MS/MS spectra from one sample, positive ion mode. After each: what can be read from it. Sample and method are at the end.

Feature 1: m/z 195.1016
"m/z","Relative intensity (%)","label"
"195.1017","40","precursor"
"177.1264","23",""
"177.0899","54",""
"177.0544","52",""
"149.1326","27",""
"149.0961","90","C10H13O+ (CH2O2 lost)"
"149.0599","34","C9H9O2+ (C2H6O lost)"
"149.0122","44",""
"145.0286","26",""
"138.0662","37",""
"135.1168","53",""
"135.0806","57","C9H11O+ (C2H4O2 lost)"
"131.0856","30","C10H11+ (CH2O2 + H2O lost)"
"130.9774","36",""
"121.1014","55","C9H13+ (C2H2O3 lost)"
"121.0650","25","C8H9O+ (C3H6O2 lost)"
"112.9671","100",""
"109.9590","80",""
"107.0858","77","C8H11+ (C3H4O3 lost)"
"93.0704","46","C7H9+"
"89.0602","25",""
"79.0548","25","C6H7+"
Result: Ion C11H15O3+, likely [M+H]+ of C11H14O3; structure open. Estimated probability 0.86. It comes off at 0.5 min.

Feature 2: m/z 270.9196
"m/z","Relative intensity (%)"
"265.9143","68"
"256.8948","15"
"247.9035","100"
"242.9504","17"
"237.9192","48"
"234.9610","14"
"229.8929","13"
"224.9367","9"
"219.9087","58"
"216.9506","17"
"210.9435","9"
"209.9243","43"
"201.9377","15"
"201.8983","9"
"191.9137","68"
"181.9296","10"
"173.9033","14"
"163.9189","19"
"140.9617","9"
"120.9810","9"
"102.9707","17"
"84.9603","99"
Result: Reads as inorganic or metal-containing ion. Estimated probability 0.80. It comes off at 0.5 min.

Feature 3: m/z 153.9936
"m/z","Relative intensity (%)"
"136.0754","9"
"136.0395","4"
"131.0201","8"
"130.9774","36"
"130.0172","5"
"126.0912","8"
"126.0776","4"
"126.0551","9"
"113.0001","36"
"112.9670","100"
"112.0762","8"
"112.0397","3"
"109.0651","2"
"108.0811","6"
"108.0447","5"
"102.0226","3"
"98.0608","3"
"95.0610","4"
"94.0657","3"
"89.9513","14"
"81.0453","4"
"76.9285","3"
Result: Reads as inorganic or metal-containing ion. Estimated probability 0.80. It comes off at 0.6 min.

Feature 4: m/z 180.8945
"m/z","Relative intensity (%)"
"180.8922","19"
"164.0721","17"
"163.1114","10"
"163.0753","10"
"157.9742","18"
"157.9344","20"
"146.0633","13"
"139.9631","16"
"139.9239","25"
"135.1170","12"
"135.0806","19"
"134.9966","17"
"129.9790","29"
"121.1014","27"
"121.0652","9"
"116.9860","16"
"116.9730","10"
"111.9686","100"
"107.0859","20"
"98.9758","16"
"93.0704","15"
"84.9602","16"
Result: No confident match or formula. It comes off at 0.6 min.

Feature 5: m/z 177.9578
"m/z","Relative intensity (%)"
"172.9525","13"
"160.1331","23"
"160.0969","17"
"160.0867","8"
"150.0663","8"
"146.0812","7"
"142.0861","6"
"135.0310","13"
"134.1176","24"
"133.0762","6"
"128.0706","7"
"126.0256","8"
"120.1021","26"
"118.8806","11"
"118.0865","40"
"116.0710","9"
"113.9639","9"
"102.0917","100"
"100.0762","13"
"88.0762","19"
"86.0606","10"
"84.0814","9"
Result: Unknown. It comes off at 0.6 min.

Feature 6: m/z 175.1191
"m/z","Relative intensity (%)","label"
"175.1193","100","precursor"
"169.9502","5",""
"158.0924","27","C6H12N3O2+ (NH3 lost)"
"157.1090","5","C6H13N4O+ (H2O lost)"
"151.9776","4",""
"151.9382","86",""
"137.9983","5",""
"133.9680","5",""
"133.9272","34",""
"130.0975","29","C5H12N3O+ (CH3NO lost)"
"130.0864","8",""
"119.9879","8",""
"116.9722","4",""
"116.0709","74","C5H10NO2+ (CH5N3 lost)"
"115.0869","4","C5H11N2O+ (CH4N2O lost)"
"112.0872","9","C5H10N3+ (CH5NO2 lost)"
"112.0761","4",""
"98.0604","3",""
"92.9502","3",""
"92.9003","28",""
"86.0606","16","C4H8NO+ (C2H7N3O lost)"
"84.0813","4","C5H10N+ (CH5N3O2 lost)"
Result: Ion C6H15N4O2+, likely [M+H]+ of C6H14N4O2; structure open. Estimated probability 0.95. It comes off at 0.7 min.
Candidates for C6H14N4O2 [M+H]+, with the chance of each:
Arginine, NC(N)=NCCCC(N)C(=O)O 0.36
other 0.64

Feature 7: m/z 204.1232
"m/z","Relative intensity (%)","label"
"204.1232","40","precursor"
"180.9504","3",""
"168.0655","2",""
"162.9407","4",""
"148.9435","7",""
"145.0496","14","C6H9O4+ (C3H9N lost)"
"144.1019","4","C7H14NO2+ (C2H4O2 lost)"
"144.0656","7","C6H10NO3+ (C3H8O lost)"
"138.0550","20","C7H8NO2+ (C2H10O2 lost)"
"130.9330","3",""
"126.0551","9","C6H8NO2+ (C3H10O2 lost)"
"114.0552","4","C5H8NO2+ (C4H10O2 lost)"
"102.0917","3",""
"98.0605","3",""
"96.0448","3",""
"85.0290","100","C4H5O2+"
"84.9603","5",""
"84.0450","4","C4H6NO+"
Result: [M]+ of C9H18NO4; a weak lead is Acetylcarnitine, CC(=O)OC(CC(=O)O)C[N+](C)(C)C or something close to it. Estimated probability 0.56. It comes off at 0.7 min.
Candidates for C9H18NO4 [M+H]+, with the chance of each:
Acetylcarnitine, CC(=O)OC(CC(=O)O)C[N+](C)(C)C 0.30
other 0.70

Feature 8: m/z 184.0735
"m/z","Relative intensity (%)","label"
"184.0734","100","precursor"
"166.1223","4",""
"166.0974","4",""
"154.0723","17",""
"152.0759","13",""
"152.0564","8",""
"151.0726","4",""
"142.9383","5",""
"142.0500","3",""
"138.0912","3",""
"137.9983","5",""
"129.0206","4",""
"126.0914","4",""
"125.0458","4",""
"125.0000","40","C2H6O4P+ (C3H9N lost)"
"120.0810","5",""
"119.9879","11",""
"114.9654","5",""
"114.0665","4",""
"113.9640","7",""
"98.9846","4","H4O4P+ (C5H11N lost)"
"86.0970","56","C5H12N+ (H3PO4 lost)"
Result: Best ion formula, uncertain: C5H15NO4P+. Estimated probability 0.87. It comes off at 0.7 min.

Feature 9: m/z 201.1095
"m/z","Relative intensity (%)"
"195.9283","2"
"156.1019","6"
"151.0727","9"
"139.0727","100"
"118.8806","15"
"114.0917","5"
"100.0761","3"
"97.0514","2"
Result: Best ion formula, uncertain: C6H13N6O2+. Estimated probability 0.82. It comes off at 0.7 min.
Candidates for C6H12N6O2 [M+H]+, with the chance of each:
COCNc1nc(N)nc(NCO)n1 0.41
other 0.59

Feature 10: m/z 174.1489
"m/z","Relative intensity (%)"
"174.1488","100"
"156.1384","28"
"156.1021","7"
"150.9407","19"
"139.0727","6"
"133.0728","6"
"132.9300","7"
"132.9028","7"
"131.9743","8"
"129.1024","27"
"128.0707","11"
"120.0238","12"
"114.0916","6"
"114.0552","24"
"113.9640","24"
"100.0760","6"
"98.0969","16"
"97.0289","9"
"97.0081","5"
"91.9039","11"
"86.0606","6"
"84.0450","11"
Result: Ion C9H20NO2+, likely [M+H]+ of C9H19NO2; structure open. It comes off at 0.7 min.

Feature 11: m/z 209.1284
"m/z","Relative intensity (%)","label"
"209.1284","100","precursor"
"192.1010","2",""
"192.0648","5",""
"191.1187","3","C11H15N2O+ (H2O lost)"
"191.0815","12",""
"174.0550","2",""
"164.0705","3","C9H10NO2+ (C2H7N lost)"
"163.1114","2",""
"163.0867","2","C9H11N2O+ (C2H6O lost)"
"150.0551","3","C8H8NO2+ (C3H9N lost)"
"149.0958","2","C10H13O+ (CH4N2O lost)"
"146.0601","5","C9H8NO+ (C2H9NO lost)"
"145.1009","1",""
"136.0758","3","C8H10NO+ (C3H7NO lost)"
"135.1170","1","C10H15+ (CH2N2O2 lost)"
"121.1014","2","C9H13+ (C2H4N2O2 lost)"
"120.0445","2","C7H6NO+ (C4H11NO lost)"
"107.0860","2","C8H11+"
"94.0656","6","C6H8N+"
"93.0702","2","C7H9+"
"91.0546","2","C7H7+"
"84.9603","2",""
Result: Ion formula C11H17N2O2+; adduct and structure open. Estimated probability 0.99. It comes off at 1.4 min.

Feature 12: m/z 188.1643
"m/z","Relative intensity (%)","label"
"188.1644","100","precursor"
"170.1539","1",""
"170.0811","2",""
"144.0403","2",""
"128.0706","4",""
"126.0550","2",""
"126.0299","2",""
"124.0758","2",""
"123.0554","4",""
"114.0552","2",""
"111.0443","3",""
"110.0604","2",""
"106.0866","61","C4H12NO2+ (C6H10 lost)"
"88.0762","22","C4H10NO+"
"86.0606","1",""
"84.0449","3","C4H6NO+"
"83.0861","7","C6H11+"
"83.0497","2",""
Result: [M+H]+ of C10H21NO2; best candidate, uncertain: Cyclohexyldiethanolamine, OCCN(CCO)C1CCCCC1. Estimated probability 0.68. It comes off at 1.6 min.
Candidates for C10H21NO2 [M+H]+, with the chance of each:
Cyclohexyldiethanolamine, OCCN(CCO)C1CCCCC1 0.68
other 0.32

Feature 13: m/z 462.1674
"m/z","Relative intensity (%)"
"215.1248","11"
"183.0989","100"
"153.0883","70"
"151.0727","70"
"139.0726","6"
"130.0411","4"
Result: No annotation. It comes off at 1.6 min.

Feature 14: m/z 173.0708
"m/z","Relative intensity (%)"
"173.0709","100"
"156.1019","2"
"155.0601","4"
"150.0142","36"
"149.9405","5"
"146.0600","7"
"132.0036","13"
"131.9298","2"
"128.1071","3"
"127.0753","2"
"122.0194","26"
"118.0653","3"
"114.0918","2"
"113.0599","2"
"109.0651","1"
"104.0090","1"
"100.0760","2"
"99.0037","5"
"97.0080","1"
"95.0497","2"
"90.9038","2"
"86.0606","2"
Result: Best ion formula, uncertain: C10H9N2O+. The call may need more than this one scan. It comes off at 1.8 min.

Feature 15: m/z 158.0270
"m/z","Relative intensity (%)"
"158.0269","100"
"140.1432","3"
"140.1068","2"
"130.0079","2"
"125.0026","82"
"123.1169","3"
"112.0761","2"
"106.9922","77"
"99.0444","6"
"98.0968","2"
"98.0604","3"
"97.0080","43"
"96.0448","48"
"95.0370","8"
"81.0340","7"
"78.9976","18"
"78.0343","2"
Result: Best ion formula, uncertain: C6H8NO2S+. The call may need more than this one scan. Much of the strong signal is not assigned to this ion. It comes off at 2.1 min.

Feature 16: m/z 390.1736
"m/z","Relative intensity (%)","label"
"390.1726","100","precursor"
"346.1834","20","C14H29NNaO7+ (CO2 lost)"
"332.1678","21","C13H27NNaO7+ (C2H2O2 lost)"
"227.0888","1",""
"201.0739","1","C7H14NaO5+"
"86.0603","1",""
Result: Ion C15H29NNaO9+, likely [M+Na]+ of C15H29NO9; structure open. Likely class: Carboxylic acids and derivatives. Another ion of the same compound would help confirm this. Estimated probability 0.88. It comes off at 2.2 min.

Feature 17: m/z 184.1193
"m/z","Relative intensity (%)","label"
"184.1178","19","precursor"
"167.0161","23",""
"166.1588","3",""
"166.0859","4",""
"152.0706","2",""
"138.1277","8",""
"138.0911","3",""
"128.0568","100",""
"125.0000","4",""
"124.1122","3",""
"124.0758","4",""
"113.9639","2",""
"86.0970","6","C5H12N+ (C2H2N4O lost)"
"86.0354","8",""
Result: Ion C7H14N5O+, likely [M+H]+ of C7H13N5O; structure open. The call may need more than this one scan. Estimated probability 0.70. It comes off at 2.2 min.
Candidates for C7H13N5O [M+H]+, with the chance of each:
Terbutylazine-desethyl-2-hydroxy, CC(C)(C)Nc1nc(N)nc(O)n1 0.22
other 0.78

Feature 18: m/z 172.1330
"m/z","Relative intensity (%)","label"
"172.1331","56","precursor"
"155.1066","5","C9H15O2+ (NH3 lost)"
"154.1225","94","C9H16NO+ (H2O lost)"
"154.0871","4",""
"137.0961","36","C9H13O+ (H2O + NH3 lost)"
"130.0864","2",""
"126.1278","3",""
"119.0857","8","C9H11+ (2 H2O + NH3 lost)"
"112.0760","7","C6H10NO+ (C3H8O lost)"
"111.0807","100","C7H11O+ (C2H7NO lost)"
"109.1014","4",""
"95.0860","7","C7H11+ (C2H7NO2 lost)"
"93.0703","15","C7H9+ (C2H9NO2 lost)"
"91.0547","5","C7H7+ (C2H11NO2 lost)"
"83.0861","3",""
Result: Likely gabapentin, NCC1(CC(=O)O)CCCCC1 (C9H17NO2, [M+H]+). Estimated probability 0.74. It comes off at 2.6 min.
Candidates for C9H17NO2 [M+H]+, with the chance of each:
gabapentin, NCC1(CC(=O)O)CCCCC1 0.74
other 0.26

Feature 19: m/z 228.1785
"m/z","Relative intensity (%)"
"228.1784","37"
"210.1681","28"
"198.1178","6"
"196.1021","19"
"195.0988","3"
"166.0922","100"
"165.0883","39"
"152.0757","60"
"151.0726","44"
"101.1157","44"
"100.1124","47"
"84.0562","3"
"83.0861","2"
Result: Best ion formula, uncertain: C12H23N2O2+. The selected precursor is its M+1 isotope peak. It comes off at 2.8 min.

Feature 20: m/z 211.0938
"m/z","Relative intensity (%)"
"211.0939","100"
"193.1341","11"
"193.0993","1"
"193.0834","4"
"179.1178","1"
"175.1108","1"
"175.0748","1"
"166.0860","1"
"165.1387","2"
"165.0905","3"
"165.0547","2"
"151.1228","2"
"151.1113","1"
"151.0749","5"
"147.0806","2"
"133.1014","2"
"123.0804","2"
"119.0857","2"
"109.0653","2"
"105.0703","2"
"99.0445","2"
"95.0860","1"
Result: Losses from the precursor: H2O to 193.0834. By mass alone: 99.0445 C5H7O2+, 95.0860 C7H11+. It comes off at 2.9 min.

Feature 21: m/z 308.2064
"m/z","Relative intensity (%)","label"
"308.2079","100","precursor"
"290.1978","2",""
"290.1750","2",""
"290.1401","5",""
"290.1063","1",""
"272.1656","1",""
"247.1437","2",""
"236.1855","35","C11H26NO4+ (C3H4O2 lost)"
"178.1439","2","C8H20NO3+"
"174.0764","3",""
"160.1331","4","C8H18NO2+"
"156.0656","1",""
"135.0806","2",""
"131.0703","2","C6H11O3+"
"128.0702","1",""
"120.1021","3","C5H14NO2+"
"116.0709","3","C5H10NO2+"
"103.0759","1",""
"102.0917","40","C5H12NO+"
"102.0553","1",""
"86.0969","1",""
"84.0814","6","C5H10N+"
Result: Best ion formula, uncertain: C14H30NO6+. Estimated probability 0.53. It comes off at 3.0 min.

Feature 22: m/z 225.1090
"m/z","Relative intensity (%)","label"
"208.0963","6",""
"207.1525","3",""
"207.1136","5",""
"193.0973","3",""
"189.0901","4",""
"181.0757","13",""
"180.1017","5",""
"179.1042","3",""
"165.0899","22",""
"163.0727","100","C8H12NaO2+ (C2H6O2 lost)"
"161.0962","4",""
"147.0806","4","C10H11O+ (H7NaO3 lost)"
"137.0966","3",""
"123.0805","4",""
"119.0858","6","C9H11+"
"109.0651","3",""
"105.0702","3",""
"98.0969","4",""
"95.0496","3",""
"92.0581","35",""
"91.0548","29","C7H7+"
"81.0703","3",""
Result: Best ion formula, uncertain: C10H18NaO4+. The call may need more than this one scan. Estimated probability 0.52. It comes off at 3.0 min.

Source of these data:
Source given for the study: environmental samples
Acquired on: Q Exactive
Preparation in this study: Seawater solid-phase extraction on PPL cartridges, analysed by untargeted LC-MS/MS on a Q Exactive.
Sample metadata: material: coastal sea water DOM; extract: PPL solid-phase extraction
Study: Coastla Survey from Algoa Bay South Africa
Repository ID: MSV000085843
